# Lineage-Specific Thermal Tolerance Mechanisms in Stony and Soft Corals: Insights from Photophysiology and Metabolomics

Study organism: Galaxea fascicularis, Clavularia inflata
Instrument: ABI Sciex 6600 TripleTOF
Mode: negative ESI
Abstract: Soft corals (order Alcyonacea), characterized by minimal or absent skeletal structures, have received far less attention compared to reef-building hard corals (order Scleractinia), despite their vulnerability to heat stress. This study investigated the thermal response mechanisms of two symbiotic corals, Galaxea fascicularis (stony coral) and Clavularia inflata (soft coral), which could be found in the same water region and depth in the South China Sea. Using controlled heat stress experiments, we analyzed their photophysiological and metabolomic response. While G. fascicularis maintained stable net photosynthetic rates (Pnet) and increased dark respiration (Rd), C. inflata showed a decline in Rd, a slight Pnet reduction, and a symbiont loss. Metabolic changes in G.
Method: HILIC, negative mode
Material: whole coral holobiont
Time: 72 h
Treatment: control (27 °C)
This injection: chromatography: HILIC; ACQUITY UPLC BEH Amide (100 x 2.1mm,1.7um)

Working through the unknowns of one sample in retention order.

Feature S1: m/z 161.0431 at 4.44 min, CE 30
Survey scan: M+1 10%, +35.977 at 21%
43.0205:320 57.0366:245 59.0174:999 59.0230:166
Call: Likely formula C6H10O5 ([M-H]-, ion C6H9O5-). Much of the strong signal is not assigned to this ion.

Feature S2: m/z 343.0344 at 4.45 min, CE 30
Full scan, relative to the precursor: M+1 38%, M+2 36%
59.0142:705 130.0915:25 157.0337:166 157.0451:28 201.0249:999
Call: Low-mass fragments fit 59.0142 C2H3O2-.

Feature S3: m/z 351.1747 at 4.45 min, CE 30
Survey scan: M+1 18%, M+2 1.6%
59.0134:183[C2H3O2-] 83.0148:59[C4H3O2-] 89.0226:97[C3H5O3-] 101.0216:103 119.0330:119[C4H7O4-] 130.0882:999[C6H12NO2-]
Call: Tentative composition C14H27N2O8-.

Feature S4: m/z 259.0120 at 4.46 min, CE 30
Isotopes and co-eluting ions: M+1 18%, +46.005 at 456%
59.0142:730[C2H3O2-] 96.9597:312[HO4S-] 138.9669:560 158.9598:999[CH3O7S-] 159.0138:599[C2H7O8- (C4H4OS lost)] 198.9874:894 222.9998:473
Call: Tentative composition C6H11O9S-.

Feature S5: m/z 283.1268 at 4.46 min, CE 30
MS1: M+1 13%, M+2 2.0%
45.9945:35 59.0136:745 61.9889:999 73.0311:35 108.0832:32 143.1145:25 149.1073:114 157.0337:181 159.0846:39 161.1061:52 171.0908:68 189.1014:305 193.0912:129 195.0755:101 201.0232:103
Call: Low-mass fragments fit 59.0136 C2H3O2-. Tentative formulas, best first: C13H19N2O5- 0.28.

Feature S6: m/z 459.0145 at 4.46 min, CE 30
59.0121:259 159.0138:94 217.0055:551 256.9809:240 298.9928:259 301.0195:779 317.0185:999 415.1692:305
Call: Low-mass fragments fit 59.0121 C2H3O2-. Tentative formulas, best first: C16H15N2O10S2- 0.12.

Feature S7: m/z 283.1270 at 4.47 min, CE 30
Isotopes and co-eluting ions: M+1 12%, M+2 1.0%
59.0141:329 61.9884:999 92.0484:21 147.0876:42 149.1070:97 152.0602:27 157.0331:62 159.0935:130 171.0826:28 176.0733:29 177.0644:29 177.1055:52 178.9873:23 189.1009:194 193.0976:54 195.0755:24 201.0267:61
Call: Low-mass fragments fit 59.0141 C2H3O2-. Tentative formulas, best first: C13H19N2O5- 0.28.

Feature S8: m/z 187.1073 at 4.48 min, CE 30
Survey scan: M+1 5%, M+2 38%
44.9983:561[CHO2-] 59.0147:257[C2H3O2-] 99.0073:999[C4H3O3- (C4H12N2 lost)] 130.0868:573[C6H12NO2- (C2H3NO lost)]
Call: Likely formula C8H16N2O3 ([M-H]-, ion C8H15N2O3-).
Candidates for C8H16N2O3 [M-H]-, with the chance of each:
- Gly-Leu, CC(C)CC(NC(=O)CN)C(=O)O 0.37
- other 0.63

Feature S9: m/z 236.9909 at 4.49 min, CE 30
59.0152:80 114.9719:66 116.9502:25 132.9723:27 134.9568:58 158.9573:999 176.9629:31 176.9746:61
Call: Reads as inorganic or metal-containing ion.

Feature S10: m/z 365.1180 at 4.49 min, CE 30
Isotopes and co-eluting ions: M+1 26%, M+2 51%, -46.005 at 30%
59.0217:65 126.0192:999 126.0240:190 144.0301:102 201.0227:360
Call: Tentative formulas, best first: C17H21N2O5S- 0.10.

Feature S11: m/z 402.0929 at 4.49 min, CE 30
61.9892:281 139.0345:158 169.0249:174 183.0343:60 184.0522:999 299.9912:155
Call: Tentative formulas, best first: C19H20N3O3S2- 0.56. Under C19H20N3O3S2-: fragments: 184.0522 C10H6N3O-, 139.0345 C6H7N2S-.

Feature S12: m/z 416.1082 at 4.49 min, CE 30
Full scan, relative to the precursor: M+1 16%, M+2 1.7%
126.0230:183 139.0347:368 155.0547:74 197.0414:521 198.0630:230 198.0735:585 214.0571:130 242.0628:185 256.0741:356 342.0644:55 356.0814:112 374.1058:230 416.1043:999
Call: Tentative formulas, best first: C16H22N3O8S- 0.13.

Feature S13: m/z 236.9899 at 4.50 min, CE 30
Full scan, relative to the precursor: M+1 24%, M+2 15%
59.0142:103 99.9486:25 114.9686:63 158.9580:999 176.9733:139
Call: Reads as inorganic or metal-containing ion.

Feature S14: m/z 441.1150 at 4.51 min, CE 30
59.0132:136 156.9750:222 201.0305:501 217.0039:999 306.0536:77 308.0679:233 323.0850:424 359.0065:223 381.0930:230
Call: Low-mass fragments fit 59.0132 C2H3O2-. The spectrum may be mixed.

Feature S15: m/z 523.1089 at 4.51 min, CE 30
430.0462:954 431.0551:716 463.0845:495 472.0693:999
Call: Tentative composition C23H23O14-. A better scan would help confirm this. Much of the strong signal is not assigned to this ion.
